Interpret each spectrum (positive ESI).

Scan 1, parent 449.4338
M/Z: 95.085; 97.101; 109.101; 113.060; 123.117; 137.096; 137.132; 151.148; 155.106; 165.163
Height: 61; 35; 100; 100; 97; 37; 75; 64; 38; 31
Tentative formulas, best first: C30H57O2+ (score 0.89, explains 100%). Assuming C30H57O2+: peaks explained: 165.163 C12H21+, 155.106 C9H15O2+, 151.148 C11H19+, 137.132 C10H17+, 137.096 C9H13O+, 123.117 C9H15+, 113.060 C6H9O2+, 109.101 C8H13+, 97.101 C7H13+, 95.085 C7H11+. Retention time: 55.1 min.

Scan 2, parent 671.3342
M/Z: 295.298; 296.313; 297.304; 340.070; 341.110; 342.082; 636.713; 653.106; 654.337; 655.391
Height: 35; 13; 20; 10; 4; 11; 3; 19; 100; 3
Unassigned. Retention time: 57.5 min.

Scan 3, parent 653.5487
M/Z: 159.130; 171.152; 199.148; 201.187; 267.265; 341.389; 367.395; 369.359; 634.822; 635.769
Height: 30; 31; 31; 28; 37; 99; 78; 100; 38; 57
The ion is C43H73O4+. This scan alone may not settle the call. Retention time: 58.4 min.

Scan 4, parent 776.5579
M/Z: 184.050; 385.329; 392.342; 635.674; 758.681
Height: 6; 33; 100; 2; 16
The ion is C45H79NO7P+. Class: Glycerophospholipids. This scan alone may not settle the call. Retention time: 59.3 min.
Peak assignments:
- 385.329 = C23H45O4+

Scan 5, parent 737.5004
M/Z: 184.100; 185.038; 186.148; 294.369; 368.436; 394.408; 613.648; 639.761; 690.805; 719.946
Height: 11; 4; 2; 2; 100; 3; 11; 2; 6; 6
Tentative composition C40H75NaO8P+. Another ion of the same compound would help confirm this. Much of the strong signal is not assigned to this ion. Retention time: 59.4 min.

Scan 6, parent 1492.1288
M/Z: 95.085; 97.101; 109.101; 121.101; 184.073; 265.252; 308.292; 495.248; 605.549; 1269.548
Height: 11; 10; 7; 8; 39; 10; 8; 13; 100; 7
Low-mass fragments fit 121.101 C9H13+, 109.101 C8H13+, 97.101 C7H13+. Retention time: 60.0 min.

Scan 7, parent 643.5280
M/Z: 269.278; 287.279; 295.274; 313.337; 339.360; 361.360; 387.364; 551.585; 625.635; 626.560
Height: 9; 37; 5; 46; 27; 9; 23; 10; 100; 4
The ion is C41H71O5+. This scan alone may not settle the call. Much of the strong signal is not assigned to this ion. Retention time: 60.5 min.

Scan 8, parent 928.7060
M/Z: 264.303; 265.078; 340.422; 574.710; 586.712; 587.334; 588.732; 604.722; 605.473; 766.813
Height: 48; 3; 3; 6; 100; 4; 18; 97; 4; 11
The ion is C52H98NO12+. This scan alone may not settle the call. Retention time: 61.1 min.

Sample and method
Organism: Homo sapiens
Instrument: LTQ Orbitrap Velos
Study design: Lipidomics of primary human lung fibroblasts infected with recombinant MERS coronavirus (icMERS-CoV) or mock-infected, sampled over a 0 to 48 h time course. The design aims to capture host lipid responses to infection.
Method: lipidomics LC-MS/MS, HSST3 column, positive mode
Treatment: mock infection (control)
Time: 24 h
Material: primary lung fibroblasts
Dataset: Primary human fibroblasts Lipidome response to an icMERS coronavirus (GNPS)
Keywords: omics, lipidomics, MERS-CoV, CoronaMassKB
